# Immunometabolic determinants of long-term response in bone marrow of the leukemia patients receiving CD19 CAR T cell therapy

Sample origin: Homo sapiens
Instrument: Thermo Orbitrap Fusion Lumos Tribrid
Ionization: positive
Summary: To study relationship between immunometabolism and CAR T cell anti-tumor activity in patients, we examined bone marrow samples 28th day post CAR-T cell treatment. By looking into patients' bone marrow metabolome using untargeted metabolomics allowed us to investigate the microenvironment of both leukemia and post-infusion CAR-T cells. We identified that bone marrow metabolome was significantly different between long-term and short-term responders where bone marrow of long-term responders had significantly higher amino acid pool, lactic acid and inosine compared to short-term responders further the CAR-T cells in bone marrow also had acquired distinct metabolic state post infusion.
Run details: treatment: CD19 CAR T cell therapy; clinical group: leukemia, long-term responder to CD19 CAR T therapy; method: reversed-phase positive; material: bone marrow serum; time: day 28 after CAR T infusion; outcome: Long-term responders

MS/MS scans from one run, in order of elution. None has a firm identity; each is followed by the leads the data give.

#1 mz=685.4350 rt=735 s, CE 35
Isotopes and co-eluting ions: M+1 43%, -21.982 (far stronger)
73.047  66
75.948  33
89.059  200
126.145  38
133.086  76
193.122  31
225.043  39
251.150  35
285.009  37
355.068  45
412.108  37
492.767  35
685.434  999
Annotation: Reads as siloxane background ion. This scan alone may not settle the call.

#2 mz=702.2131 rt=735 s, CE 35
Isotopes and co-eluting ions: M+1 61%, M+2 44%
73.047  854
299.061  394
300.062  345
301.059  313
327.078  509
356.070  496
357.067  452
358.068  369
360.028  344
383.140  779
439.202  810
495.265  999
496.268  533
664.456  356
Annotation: Reads as siloxane background ion. This scan alone may not settle the call.

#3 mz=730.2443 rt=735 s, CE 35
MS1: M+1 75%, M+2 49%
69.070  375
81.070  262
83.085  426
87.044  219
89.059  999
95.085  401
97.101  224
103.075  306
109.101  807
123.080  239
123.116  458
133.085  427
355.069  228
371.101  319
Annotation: Low-mass fragments fit 133.085 C6H13O3+, 123.116 C9H15+, 109.101 C8H13+, 89.059 C4H9O2+, 83.085 C6H11+. Commonly read as 133.085 (polyethylene glycol unit), 89.059 (polyethylene glycol unit), though other structures fit.

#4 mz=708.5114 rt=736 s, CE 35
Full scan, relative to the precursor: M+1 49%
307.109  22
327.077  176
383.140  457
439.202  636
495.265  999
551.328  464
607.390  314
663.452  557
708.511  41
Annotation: Losses from the precursor: C2H7N to 663.452. Candidate ion formulas, none certain: C44H71NO4P+ (98% of fragment height).

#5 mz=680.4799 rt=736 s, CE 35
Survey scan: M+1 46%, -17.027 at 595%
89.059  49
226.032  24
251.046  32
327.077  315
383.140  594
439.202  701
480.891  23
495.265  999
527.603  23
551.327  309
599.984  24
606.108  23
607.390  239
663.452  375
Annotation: Losses from the precursor: NH3 to 663.452. Likely Tris(2,4-di-tert-butylphenyl)phosphate, CC(C)(C)c1ccc(OP(=O)(Oc2ccc(C(C)(C)C)cc2C(C)(C)C)Oc2ccc(C(C)(C)C)cc2C(C)(C)C)c(C(C)(C)C)c1 (C42H63O4P, [M+NH4]+). Likely class: Organic phosphoric acids and derivatives.
Candidates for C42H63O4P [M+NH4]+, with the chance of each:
Tris(2,4-di-tert-butylphenyl)phosphate, CC(C)(C)c1ccc(OP(=O)(Oc2ccc(C(C)(C)C)cc2C(C)(C)C)Oc2ccc(C(C)(C)C)cc2C(C)(C)C)c(C(C)(C)C)c1 (73%)
other (27%)

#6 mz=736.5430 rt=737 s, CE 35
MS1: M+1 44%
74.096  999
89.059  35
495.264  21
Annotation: Low-mass fragments fit 74.096 C4H12N+. Candidate ion formulas, none certain: C46H75NO4P+ (100% of fragment height).

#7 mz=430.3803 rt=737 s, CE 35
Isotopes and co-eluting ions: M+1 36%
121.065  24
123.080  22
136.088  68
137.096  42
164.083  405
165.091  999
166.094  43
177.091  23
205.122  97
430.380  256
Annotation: Low-mass fragments fit 165.091 C10H13O2+. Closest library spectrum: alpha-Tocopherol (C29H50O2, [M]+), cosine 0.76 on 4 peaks; too weak to name it.

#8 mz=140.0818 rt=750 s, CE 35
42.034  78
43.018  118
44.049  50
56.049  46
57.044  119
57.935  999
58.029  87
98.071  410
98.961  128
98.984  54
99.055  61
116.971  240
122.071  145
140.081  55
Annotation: Losses from the precursor: H2O to 122.071, C2H2O to 98.071. Likely formula C6H9N3O ([M+H]+, ion C6H10N3O+). Much of the strong signal is not assigned to this ion.
